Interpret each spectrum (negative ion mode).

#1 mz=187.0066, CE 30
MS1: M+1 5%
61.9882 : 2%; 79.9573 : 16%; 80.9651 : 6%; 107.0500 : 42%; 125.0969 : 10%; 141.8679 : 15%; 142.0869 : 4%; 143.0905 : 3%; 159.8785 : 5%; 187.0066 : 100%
Likely p-Cresol sulfate, Cc1ccc(OS(=O)(=O)O)cc1 (C7H8O4S, [M-H]-). Class: Organic sulfuric acids and derivatives. A better scan would help confirm this. Estimated probability 0.70. tR 3.8 min.
Fragment ions: 80.9651 HO3S- | 107.0500 C7H7O- (*Oc1ccc(C)cc1) | 187.0066 C7H7O4S- (precursor)
Structure candidates for C7H8O4S [M-H]-, most likely first: 0.70 p-Cresol sulfate, Cc1ccc(OS(=O)(=O)O)cc1 | 0.07 o-cresol sulfate, Cc1ccccc1OS(=O)(=O)O | 0.23 not listed

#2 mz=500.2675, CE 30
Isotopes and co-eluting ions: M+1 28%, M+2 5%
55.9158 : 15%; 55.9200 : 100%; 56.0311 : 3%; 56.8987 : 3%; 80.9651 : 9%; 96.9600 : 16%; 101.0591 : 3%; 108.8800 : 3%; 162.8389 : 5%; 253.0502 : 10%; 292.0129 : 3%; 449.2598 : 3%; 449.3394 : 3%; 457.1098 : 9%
Tentative composition C25H42NO7S-. A better scan would help confirm this. Much of the strong signal is not assigned to this ion. tR 3.8 min.

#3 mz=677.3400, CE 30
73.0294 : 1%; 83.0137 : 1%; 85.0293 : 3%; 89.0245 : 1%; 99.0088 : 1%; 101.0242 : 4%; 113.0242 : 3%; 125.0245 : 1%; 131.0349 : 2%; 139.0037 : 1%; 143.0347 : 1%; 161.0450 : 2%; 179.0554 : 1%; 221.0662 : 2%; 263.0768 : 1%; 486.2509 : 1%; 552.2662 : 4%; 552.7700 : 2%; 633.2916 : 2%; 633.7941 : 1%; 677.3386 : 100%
No formula scored well. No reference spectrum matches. The spectrum may be mixed. tR 3.8 min.

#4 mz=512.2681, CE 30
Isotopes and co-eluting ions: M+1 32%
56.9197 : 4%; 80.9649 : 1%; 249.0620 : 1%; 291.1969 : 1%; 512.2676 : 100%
Tentative composition C26H42NO7S-. Another ion of the same compound would help confirm this. tR 3.8 min.

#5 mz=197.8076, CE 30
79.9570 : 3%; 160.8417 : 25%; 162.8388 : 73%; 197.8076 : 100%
Reads as inorganic or metal-containing ion. A better scan would help confirm this. Estimated probability 0.78. tR 3.8 min.

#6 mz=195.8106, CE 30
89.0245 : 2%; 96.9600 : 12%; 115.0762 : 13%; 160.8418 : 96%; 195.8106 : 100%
Reads as inorganic or metal-containing ion. A better scan would help confirm this. Estimated probability 0.76. tR 3.8 min.

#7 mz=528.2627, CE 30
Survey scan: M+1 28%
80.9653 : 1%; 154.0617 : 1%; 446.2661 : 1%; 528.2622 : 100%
Tentative composition C26H42NO8S-. A better scan would help confirm this. Estimated probability 0.82. tR 3.8 min.
Fragment ions: 80.9653 HO3S- | 446.2661 C26H38O6-• | 528.2622 C26H42NO8S- (precursor)
Structure candidates for C26H43NO8S [M-H]-, most likely first: 0.19 CC(C=CC(=O)NCCS(=O)(=O)O)C1CCC2C3C(O)C(O)C4CC(O)CCC4(C)C3CC(O)C12C | 0.03 CC(CCC(=O)NCCS(=O)(=O)O)C1CCC2C3C(O)C(O)C4CC(=O)CCC4(C)C3CC(O)C12C | 0.78 not listed

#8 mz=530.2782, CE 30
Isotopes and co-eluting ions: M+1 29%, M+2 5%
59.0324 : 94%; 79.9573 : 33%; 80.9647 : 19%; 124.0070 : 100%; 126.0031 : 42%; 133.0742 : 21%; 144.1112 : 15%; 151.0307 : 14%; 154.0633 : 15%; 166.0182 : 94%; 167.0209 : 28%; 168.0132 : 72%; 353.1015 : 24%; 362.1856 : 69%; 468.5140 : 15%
Tentative composition C26H44NO8S-. tR 3.8 min.

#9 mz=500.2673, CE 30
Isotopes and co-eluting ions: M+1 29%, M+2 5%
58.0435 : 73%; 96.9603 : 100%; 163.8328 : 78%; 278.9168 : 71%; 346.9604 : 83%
Tentative composition C25H42NO7S-. A better scan would help confirm this. Much of the strong signal is not assigned to this ion. tR 3.8 min.

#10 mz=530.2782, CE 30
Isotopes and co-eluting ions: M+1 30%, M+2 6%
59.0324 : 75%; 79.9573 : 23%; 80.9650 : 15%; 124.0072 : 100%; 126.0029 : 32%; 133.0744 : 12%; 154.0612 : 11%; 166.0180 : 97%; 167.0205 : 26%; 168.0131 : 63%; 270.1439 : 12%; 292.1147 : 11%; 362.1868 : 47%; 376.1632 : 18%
Tentative composition C26H44NO8S-. Estimated probability 0.51. tR 3.8 min.
Fragment ions: 80.9650 HO3S- | 124.0072 C2H6NO3S- | 166.0180 C4H8NO4S- | 168.0131 C7H6NO2S- | 270.1439 C18H22S-•

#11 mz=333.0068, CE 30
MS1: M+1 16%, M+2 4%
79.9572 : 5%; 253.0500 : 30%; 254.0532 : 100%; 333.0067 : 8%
Tentative composition C15H9O7S-. A better scan would help confirm this. Much of the strong signal is not assigned to this ion. tR 3.8 min.

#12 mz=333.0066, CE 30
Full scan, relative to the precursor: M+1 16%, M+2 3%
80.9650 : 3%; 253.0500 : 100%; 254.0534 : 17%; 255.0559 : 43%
Likely formula C15H10O7S ([M-H]-, ion C15H9O7S-). Estimated probability 0.84. tR 3.8 min.
Fragment ions: 253.0500 C15H9O4- loss of SO3
Structure candidates for C15H10O7S [M-H]-, most likely first: 0.05 Daidzein 4'-sulfate, O=c1c(-c2ccc(OS(=O)(=O)O)cc2)coc2cc(O)ccc12 | 0.05 (8-hydroxy-4-oxo-2-phenylchromen-7-yl) hydrogen sulfate, O=c1cc(-c2ccccc2)oc2c(O)c(OS(=O)(=O)O)ccc12 | 0.03 O=c1cc(-c2ccc(OS(=O)(=O)O)c(O)c2)oc2ccccc12 (in silico) | 0.87 not listed

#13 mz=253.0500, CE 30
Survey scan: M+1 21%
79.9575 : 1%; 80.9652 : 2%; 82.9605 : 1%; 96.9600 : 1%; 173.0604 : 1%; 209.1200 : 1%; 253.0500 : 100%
Reads as inorganic or metal-containing ion. Estimated probability 0.80. tR 3.8 min.

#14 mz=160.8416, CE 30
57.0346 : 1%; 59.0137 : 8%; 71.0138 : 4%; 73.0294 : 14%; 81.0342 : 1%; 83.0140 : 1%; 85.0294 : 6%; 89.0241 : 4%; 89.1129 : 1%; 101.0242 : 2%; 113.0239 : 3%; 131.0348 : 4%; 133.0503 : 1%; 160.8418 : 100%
No formula scored well. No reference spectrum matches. tR 3.9 min.

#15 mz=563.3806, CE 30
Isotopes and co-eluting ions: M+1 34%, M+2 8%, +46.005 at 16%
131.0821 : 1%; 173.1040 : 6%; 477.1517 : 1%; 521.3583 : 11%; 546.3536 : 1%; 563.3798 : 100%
Likely Arg-CA, CC(CCC(=O)NC(CCCNC(=N)N)C(=O)O)C1CCC2C3C(O)CC4CC(O)CCC4(C)C3CC(O)C12C or a close isomer (C30H52N4O6, [M-H]-). Class: Steroids and steroid derivatives. Estimated probability 0.88. tR 3.9 min.
Fragment ions: 131.0821 C5H11N2O2- | 173.1040 C6H13N4O2- | 521.3583 C29H49N2O6- loss of CH2N2 | 546.3536 C30H48N3O6- loss of NH3 | 563.3798 C30H51N4O6- (precursor)

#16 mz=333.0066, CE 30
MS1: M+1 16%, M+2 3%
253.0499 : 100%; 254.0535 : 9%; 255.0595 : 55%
Likely formula C15H10O7S ([M-H]-, ion C15H9O7S-). Estimated probability 0.84. tR 3.9 min.
Fragment ions: 253.0499 C15H9O4- loss of SO3
Structure candidates for C15H10O7S [M-H]-, most likely first: 0.05 Daidzein 4'-sulfate, O=c1c(-c2ccc(OS(=O)(=O)O)cc2)coc2cc(O)ccc12 | 0.05 (8-hydroxy-4-oxo-2-phenylchromen-7-yl) hydrogen sulfate, O=c1cc(-c2ccccc2)oc2c(O)c(OS(=O)(=O)O)ccc12 | 0.03 O=c1cc(-c2ccc(OS(=O)(=O)O)c(O)c2)oc2ccccc12 (in silico) | 0.87 not listed

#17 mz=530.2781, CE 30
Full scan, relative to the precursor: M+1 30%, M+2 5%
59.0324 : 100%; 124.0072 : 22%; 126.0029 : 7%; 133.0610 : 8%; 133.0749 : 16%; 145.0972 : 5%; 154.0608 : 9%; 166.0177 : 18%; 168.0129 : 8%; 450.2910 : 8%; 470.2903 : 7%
Tentative composition C26H44NO8S-. A better scan would help confirm this. Much of the strong signal is not assigned to this ion. tR 3.9 min.

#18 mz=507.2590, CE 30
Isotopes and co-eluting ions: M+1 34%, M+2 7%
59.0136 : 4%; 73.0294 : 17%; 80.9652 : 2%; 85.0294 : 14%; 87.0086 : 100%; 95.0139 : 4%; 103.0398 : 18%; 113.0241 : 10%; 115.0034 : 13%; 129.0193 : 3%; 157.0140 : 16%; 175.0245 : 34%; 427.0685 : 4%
Likely formula C27H40O9 ([M-H]-, ion C27H39O9-). A better scan would help confirm this. Estimated probability 0.78. tR 3.9 min.
Fragment ions: 59.0136 C2H3O2- | 73.0294 C3H5O2- | 85.0294 C4H5O2- | 87.0086 C3H3O3- | 103.0398 C4H7O3- | 113.0241 C5H5O3- | 115.0034 C4H3O4- | 157.0140 C6H5O5- | 175.0245 C6H7O6-

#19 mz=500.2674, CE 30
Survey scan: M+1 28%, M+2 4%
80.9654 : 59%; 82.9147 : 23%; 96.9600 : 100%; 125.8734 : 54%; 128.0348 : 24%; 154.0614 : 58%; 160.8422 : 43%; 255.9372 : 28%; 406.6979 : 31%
Tentative composition C25H42NO7S-. A better scan would help confirm this. Much of the strong signal is not assigned to this ion. tR 3.9 min.

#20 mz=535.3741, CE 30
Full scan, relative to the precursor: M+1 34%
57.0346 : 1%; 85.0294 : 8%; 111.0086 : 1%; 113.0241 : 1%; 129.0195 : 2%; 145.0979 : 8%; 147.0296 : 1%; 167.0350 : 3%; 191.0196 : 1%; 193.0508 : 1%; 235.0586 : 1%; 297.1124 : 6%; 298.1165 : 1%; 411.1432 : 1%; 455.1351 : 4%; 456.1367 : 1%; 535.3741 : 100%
Likely formula C30H52N2O6 ([M-H]-, ion C30H51N2O6-). A better scan would help confirm this. Estimated probability 0.71. tR 3.9 min.
Fragment ions: 57.0346 C3H5O- | 85.0294 C4H5O2- | 111.0086 C5H3O3- | 113.0241 C5H5O3- | 129.0195 C5H5O4- | 145.0979 C6H13N2O2- | 147.0296 C5H7O5- | 167.0350 C8H7O4- | 193.0508 C10H9O4- | 535.3741 C30H51N2O6- (precursor)
Structure candidates for C30H52N2O6 [M-H]-, most likely first: 0.09 CC(CCC(=O)NCCCCC(N)C(=O)O)C1CCC2C3C(O)CC4CC(O)CCC4(C)C3CC(O)C12C (in silico) | 0.08 Lys-CA, CC(CCC(=O)NC(CCCCN)C(=O)O)C1CCC2C3C(O)CC4CC(O)CCC4(C)C3CC(O)C12C | 0.83 not listed

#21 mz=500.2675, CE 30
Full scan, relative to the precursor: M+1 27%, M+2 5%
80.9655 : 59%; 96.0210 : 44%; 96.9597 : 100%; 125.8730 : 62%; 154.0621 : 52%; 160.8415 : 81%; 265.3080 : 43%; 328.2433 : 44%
Tentative composition C25H42NO7S-. A better scan would help confirm this. Estimated probability 0.73. tR 3.9 min.
Fragment ions: 80.9655 HO3S- | 96.0210 C5H4O2-• | 96.9597 HO4S-

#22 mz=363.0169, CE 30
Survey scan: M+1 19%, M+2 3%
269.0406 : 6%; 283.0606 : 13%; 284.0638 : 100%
Composition C16H11O8S-; not identified further. A better scan would help confirm this. Much of the strong signal is not assigned to this ion. tR 3.9 min.

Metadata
Source: Mus musculus
MS platform: Thermo Orbitrap Exploris 120
Preparation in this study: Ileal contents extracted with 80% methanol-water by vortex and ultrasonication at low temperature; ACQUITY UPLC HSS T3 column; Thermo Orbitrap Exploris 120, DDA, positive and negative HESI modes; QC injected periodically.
Material: ileal contents
Treatment: saline control (gavage)
Dose: 0 mg/kg
Time: 8 weeks
Extract: 80% methanol-water
Strain: C57BL/6J
Dataset: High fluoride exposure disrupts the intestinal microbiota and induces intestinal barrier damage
